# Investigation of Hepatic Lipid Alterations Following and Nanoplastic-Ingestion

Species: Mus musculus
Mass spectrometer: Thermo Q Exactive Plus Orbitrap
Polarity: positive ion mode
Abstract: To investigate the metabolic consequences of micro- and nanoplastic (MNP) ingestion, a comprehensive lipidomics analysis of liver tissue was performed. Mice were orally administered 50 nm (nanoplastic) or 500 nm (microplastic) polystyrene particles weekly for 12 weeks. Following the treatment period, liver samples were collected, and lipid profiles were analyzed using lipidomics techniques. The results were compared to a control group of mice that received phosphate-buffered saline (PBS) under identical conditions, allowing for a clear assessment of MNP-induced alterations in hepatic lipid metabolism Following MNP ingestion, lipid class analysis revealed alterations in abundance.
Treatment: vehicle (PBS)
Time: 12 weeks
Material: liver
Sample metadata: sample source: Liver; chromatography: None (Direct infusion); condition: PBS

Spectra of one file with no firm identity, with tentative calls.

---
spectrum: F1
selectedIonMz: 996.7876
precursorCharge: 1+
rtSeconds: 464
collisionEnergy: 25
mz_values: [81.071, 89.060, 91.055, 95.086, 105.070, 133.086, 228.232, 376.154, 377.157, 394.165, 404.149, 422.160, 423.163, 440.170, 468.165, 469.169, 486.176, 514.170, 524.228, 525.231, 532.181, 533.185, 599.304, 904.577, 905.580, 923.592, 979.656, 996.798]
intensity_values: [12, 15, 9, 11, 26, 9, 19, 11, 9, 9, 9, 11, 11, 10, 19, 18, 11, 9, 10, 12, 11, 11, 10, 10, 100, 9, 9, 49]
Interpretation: Fragments with one fitting formula: 105.070 C8H9+, 95.086 C7H11+, 91.055 C7H7+, 89.060 C4H9O2+, 81.071 C6H9+.

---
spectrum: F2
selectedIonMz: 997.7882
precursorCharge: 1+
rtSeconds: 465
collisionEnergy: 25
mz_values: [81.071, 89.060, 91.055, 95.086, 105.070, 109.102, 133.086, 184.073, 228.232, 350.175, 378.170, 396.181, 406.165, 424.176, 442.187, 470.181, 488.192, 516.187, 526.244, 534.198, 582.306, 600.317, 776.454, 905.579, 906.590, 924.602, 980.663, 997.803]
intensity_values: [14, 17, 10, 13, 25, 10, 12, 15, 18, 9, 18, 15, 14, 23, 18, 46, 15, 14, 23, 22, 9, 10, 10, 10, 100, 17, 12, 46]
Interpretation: Fragments with one fitting formula: 109.102 C8H13+, 105.070 C8H9+, 95.086 C7H11+, 91.055 C7H7+, 89.060 C4H9O2+, 81.071 C6H9+.

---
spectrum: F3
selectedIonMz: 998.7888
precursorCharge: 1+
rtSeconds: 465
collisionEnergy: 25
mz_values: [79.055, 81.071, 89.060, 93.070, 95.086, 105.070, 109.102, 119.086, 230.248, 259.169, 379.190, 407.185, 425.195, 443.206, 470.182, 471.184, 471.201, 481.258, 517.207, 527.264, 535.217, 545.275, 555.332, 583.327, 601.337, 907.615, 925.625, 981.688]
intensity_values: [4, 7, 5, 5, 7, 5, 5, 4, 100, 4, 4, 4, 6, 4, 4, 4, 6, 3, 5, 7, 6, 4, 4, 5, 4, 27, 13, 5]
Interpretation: Fragments with one fitting formula: 109.102 C8H13+, 105.070 C8H9+, 95.086 C7H11+, 81.071 C6H9+.

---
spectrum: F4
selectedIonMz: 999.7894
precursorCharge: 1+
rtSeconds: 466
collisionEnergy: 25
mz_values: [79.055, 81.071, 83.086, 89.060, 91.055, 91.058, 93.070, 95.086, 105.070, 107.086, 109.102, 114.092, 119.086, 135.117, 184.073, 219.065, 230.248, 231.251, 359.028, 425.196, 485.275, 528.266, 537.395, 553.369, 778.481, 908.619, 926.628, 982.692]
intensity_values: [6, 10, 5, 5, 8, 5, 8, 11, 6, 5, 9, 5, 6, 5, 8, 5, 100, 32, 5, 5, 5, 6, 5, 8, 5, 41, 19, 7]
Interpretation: Fragments with one fitting formula: 109.102 C8H13+, 105.070 C8H9+, 95.086 C7H11+, 93.070 C7H9+, 91.055 C7H7+, 89.060 C4H9O2+, 81.071 C6H9+, 79.055 C6H7+.

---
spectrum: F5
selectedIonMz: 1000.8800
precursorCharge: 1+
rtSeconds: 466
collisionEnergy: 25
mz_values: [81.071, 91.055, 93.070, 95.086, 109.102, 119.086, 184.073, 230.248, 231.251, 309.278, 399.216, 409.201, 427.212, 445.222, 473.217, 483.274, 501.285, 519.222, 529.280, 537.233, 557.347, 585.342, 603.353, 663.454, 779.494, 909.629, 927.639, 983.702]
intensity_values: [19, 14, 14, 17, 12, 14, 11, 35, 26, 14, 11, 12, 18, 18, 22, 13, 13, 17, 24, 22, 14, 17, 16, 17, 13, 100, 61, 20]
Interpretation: Fragments with one fitting formula: 109.102 C8H13+, 95.086 C7H11+, 93.070 C7H9+, 91.055 C7H7+, 81.071 C6H9+.

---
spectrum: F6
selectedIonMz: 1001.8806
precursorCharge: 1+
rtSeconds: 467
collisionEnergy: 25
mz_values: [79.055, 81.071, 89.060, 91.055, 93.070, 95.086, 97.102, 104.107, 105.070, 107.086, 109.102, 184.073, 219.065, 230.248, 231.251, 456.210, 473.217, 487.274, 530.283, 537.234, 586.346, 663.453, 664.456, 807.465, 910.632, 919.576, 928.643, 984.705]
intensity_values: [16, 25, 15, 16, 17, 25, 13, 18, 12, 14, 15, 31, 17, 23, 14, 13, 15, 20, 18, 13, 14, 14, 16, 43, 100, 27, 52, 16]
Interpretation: Fragments with one fitting formula: 109.102 C8H13+, 107.086 C8H11+, 105.070 C8H9+, 104.107 C5H14NO+, 97.102 C7H13+, 95.086 C7H11+, 93.070 C7H9+, 91.055 C7H7+, 89.060 C4H9O2+, 81.071 C6H9+, 79.055 C6H7+.

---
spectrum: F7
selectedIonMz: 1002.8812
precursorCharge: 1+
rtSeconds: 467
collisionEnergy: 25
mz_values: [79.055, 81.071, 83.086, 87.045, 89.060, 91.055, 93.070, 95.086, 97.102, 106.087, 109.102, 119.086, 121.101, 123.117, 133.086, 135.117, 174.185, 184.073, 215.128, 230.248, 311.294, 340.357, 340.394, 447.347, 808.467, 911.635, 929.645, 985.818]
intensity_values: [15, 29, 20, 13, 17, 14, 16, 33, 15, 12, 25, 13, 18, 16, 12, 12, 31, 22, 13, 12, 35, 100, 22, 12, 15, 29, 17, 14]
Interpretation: Fragments with one fitting formula: 119.086 C9H11+, 109.102 C8H13+, 106.087 C4H12NO2+, 97.102 C7H13+, 95.086 C7H11+, 93.070 C7H9+, 91.055 C7H7+, 89.060 C4H9O2+, 87.045 C4H7O2+, 83.086 C6H11+, 81.071 C6H9+, 79.055 C6H7+.

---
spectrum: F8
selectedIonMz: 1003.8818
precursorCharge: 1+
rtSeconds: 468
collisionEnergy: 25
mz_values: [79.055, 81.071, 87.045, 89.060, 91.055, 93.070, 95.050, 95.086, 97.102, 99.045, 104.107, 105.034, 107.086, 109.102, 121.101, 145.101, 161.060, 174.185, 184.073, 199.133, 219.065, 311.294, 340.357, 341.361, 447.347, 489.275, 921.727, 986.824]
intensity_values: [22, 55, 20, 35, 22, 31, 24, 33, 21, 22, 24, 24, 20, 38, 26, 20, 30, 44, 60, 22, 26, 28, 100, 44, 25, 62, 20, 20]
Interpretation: Fragments with one fitting formula: 109.102 C8H13+, 107.086 C8H11+, 105.034 C7H5O+, 104.107 C5H14NO+, 99.045 C5H7O2+, 97.102 C7H13+, 95.086 C7H11+, 95.050 C6H7O+, 93.070 C7H9+, 91.055 C7H7+, 89.060 C4H9O2+, 87.045 C4H7O2+, 81.071 C6H9+, 79.055 C6H7+.
